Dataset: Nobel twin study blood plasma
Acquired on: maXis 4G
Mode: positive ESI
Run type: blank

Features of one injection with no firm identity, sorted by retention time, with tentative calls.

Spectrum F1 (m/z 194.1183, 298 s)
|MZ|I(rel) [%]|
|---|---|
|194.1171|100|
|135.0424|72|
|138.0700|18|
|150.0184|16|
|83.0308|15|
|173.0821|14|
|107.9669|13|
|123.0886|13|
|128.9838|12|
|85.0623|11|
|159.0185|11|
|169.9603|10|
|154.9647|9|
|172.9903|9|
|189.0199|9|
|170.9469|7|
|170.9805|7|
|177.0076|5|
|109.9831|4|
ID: Tentative composition C11H16NO2+. This scan alone may not settle the call. Some main peaks are unassigned, so the spectrum may be mixed.

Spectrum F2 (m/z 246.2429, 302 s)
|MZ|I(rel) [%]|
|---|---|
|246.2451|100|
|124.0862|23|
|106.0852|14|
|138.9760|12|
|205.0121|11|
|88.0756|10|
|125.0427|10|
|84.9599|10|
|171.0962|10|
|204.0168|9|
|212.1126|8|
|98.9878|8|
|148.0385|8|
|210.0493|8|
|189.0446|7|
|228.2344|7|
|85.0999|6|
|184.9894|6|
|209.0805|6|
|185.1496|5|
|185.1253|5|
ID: Unknown.

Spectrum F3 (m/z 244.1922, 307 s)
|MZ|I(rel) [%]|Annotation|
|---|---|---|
|226.1805|100|C13H24NO2+ loss of H2O|
|227.1821|37||
|81.0686|18||
|180.1751|14|C12H22N+ loss of CH2O2 + H2O|
|163.1461|12||
|229.9635|10||
|88.0782|9||
|100.9909|9||
|145.0024|9||
|190.1580|9|C13H20N+ loss of 3 H2O|
|114.0898|8||
|108.9976|7||
|123.1211|7||
|125.1100|7||
|129.0898|7||
|98.0665|7||
|128.9842|7||
|148.0040|7||
|202.9993|7||
|83.0856|6|C6H11+|
|157.0253|6||
|173.1331|6|C13H17+ loss of H9NO3|
|176.0833|6||
|149.9603|6||
|182.1601|6||
|185.1535|6|C11H21O2+ loss of C2H5NO|
|191.1454|6||
|226.1360|6||
ID: Composition C13H26NO3+; not identified further. This scan alone may not settle the call. Confidence 0.97.

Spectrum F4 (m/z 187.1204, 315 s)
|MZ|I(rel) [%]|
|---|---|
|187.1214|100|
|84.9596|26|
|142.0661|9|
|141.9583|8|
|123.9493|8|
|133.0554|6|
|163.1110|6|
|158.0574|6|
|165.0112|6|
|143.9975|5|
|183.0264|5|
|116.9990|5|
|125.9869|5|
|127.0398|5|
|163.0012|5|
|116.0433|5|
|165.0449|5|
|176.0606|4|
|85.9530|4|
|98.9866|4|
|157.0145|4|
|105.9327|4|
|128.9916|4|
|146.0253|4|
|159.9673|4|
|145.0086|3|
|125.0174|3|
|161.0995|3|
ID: Composition C10H16N2Na+; not identified further. This ion alone may not settle the call.

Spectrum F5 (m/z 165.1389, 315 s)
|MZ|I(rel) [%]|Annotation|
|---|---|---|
|111.1159|100|C8H15+ loss of C2H2N2|
|138.1269|88|C9H16N+ loss of HCN|
|82.0643|36|C5H8N+ loss of C5H9N|
|150.0814|27||
|165.1371|23|C10H17N2+ precursor|
|141.0711|19||
|84.9596|18||
|125.9872|12||
|96.0806|10|C6H10N+ loss of C4H7N|
|138.0671|10||
|124.0877|9||
|144.0005|8||
|114.0401|8||
|140.0081|7||
|117.0435|7||
|121.0502|6||
|97.0973|6||
|147.0236|6||
|131.1160|5||
|156.0260|5||
|107.0215|5||
|108.0401|5||
|121.1053|5||
|158.0238|5||
|119.0848|5|C9H11+ loss of CH6N2|
|151.0785|5||
|134.0150|5||
|95.0846|4|C7H11+ loss of C3H6N2|
ID: Composition C10H17N2+; not identified further. This scan alone may not settle the call. Confidence 0.91.
Possible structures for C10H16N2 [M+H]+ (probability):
2,2,5,5-tetramethylhexanedinitrile, CC(C)(C#N)CCC(C)(C)C#N: 8%
2,5-diisocyano-2,5-dimethylhexane, [C-]#[N+]C(C)(C)CCC(C)(C)[N+]#[C-]: 6%
not listed: 86%

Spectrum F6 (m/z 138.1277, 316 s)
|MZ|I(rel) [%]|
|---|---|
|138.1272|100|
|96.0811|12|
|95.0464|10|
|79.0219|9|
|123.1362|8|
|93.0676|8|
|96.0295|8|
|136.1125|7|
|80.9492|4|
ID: [M+H]+ of C9H15N; best candidate, uncertain: Triallylamine, C=CCN(CC=C)CC=C.

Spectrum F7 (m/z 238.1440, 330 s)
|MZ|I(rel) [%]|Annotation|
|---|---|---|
|238.1443|100|C13H20NO3+ precursor|
|178.1224|70|C11H16NO+ loss of C2H4O2|
|179.1251|9||
|136.1134|8||
|137.0958|5|C9H13O+|
|148.0735|5||
|119.0852|2||
|143.0409|2||
|150.1267|2||
|149.0870|2||
ID: Ion C13H20NO3+, likely [M+H]+ of C13H19NO3; structure open. This scan alone may not settle the call. Confidence 0.79.

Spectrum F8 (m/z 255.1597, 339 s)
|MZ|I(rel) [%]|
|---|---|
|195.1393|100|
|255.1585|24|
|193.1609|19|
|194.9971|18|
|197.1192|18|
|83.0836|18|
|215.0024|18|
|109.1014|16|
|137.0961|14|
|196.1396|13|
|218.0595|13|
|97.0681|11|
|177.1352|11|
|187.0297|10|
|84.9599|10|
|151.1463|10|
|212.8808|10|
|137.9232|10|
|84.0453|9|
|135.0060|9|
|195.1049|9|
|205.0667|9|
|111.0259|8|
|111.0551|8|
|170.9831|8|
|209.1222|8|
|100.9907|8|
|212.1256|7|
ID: Composition C14H23O4+; not identified further. This scan alone may not settle the call.

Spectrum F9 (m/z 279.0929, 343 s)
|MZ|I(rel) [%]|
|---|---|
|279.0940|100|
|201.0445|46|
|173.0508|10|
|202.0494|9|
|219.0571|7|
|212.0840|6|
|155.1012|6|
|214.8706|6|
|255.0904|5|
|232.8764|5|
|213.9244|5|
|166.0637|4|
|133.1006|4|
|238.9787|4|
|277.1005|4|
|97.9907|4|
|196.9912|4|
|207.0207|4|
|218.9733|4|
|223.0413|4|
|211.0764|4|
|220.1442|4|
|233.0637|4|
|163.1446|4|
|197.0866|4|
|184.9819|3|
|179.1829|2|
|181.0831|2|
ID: Tentative composition C18H16OP+.

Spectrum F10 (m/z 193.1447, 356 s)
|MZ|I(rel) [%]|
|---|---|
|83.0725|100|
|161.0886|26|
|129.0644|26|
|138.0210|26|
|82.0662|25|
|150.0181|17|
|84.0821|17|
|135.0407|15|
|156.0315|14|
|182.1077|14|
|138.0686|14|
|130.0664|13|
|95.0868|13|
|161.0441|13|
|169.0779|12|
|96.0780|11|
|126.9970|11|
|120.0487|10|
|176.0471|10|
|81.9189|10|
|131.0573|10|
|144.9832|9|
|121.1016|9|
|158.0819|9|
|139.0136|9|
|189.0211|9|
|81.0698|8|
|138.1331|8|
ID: Unknown.

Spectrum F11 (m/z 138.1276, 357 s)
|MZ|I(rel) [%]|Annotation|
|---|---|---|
|138.1275|100|C9H16N+ precursor|
|82.0654|30|C5H8N+ loss of C4H8|
|110.0973|13|C7H12N+ loss of C2H4|
|121.0988|11||
|93.0693|9|C7H9+ loss of C2H7N|
|95.0825|6||
|83.0847|6|C6H11+ loss of C3H5N|
|91.0554|6||
|95.0722|5||
|98.9482|5||
|132.0389|5||
|81.0699|5|C6H9+ loss of C3H7N|
|96.0810|5|C6H10N+ loss of C3H6|
|122.1053|5||
ID: Ion C9H16N+, likely [M+H]+ of C9H15N; structure open. Confidence 0.89.

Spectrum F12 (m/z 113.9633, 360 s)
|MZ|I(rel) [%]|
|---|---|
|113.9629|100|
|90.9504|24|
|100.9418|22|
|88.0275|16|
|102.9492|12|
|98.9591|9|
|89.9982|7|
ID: Reads as inorganic or metal-containing ion. Confidence 0.65.

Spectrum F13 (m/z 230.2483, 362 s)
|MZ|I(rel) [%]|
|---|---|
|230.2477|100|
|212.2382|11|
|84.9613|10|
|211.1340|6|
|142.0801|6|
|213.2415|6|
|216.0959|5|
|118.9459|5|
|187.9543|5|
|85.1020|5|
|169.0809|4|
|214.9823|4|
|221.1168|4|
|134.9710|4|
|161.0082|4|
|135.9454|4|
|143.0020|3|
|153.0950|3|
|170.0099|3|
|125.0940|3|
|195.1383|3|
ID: Tentative composition C14H32NO+.

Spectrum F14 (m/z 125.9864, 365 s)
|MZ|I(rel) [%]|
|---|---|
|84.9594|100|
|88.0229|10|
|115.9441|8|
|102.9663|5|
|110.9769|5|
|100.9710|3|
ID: Reads as calcium adduct ion (CaC3H4NO2+). Confidence 0.65.

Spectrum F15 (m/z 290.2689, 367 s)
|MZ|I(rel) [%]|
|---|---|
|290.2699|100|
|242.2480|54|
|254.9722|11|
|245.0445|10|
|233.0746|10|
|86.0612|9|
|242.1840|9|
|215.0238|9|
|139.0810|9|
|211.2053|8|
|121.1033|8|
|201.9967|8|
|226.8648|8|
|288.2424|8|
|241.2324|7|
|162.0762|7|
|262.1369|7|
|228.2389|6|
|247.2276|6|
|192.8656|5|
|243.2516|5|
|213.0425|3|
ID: Tentative composition C16H36NO3+.

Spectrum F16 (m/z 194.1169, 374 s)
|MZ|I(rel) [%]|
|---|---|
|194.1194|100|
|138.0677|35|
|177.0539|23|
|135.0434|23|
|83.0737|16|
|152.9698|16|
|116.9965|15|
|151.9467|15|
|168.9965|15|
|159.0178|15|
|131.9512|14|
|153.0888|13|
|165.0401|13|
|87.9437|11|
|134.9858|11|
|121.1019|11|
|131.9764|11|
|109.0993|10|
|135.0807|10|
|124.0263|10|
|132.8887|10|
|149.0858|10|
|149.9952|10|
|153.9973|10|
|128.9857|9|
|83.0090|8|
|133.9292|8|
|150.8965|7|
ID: Neutral losses: C3H9N to 135.0434.

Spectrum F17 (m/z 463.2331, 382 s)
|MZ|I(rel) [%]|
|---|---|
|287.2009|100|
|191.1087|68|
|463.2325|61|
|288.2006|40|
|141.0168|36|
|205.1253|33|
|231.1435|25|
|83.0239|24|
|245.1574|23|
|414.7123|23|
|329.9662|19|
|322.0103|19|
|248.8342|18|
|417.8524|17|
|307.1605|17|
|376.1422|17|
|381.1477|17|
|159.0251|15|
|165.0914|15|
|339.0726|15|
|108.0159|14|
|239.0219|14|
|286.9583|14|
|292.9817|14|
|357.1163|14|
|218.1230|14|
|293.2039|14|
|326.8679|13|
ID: Tentative composition C25H35O8+. This scan alone may not settle the call. Some main peaks are unassigned, so the spectrum may be mixed.

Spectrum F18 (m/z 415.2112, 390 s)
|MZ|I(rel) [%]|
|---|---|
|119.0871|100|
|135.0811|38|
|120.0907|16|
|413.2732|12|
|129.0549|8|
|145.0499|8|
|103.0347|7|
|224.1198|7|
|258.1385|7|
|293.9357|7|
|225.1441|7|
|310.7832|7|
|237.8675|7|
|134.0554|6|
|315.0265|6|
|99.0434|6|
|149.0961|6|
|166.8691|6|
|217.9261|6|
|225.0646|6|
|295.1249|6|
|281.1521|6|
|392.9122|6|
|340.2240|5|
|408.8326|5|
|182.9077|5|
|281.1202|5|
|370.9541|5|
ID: Ion C24H31O6+, likely [M+H]+ of C24H30O6; structure open. Some main peaks are unassigned, so the spectrum may be mixed.

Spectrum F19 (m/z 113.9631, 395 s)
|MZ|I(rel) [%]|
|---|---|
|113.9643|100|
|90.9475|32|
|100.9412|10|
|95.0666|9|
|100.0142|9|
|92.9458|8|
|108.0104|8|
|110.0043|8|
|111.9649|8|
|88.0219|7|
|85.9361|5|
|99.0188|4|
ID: Reads as iron adduct ion (FeC2H4NO+). This scan alone may not settle the call. Confidence 0.94.
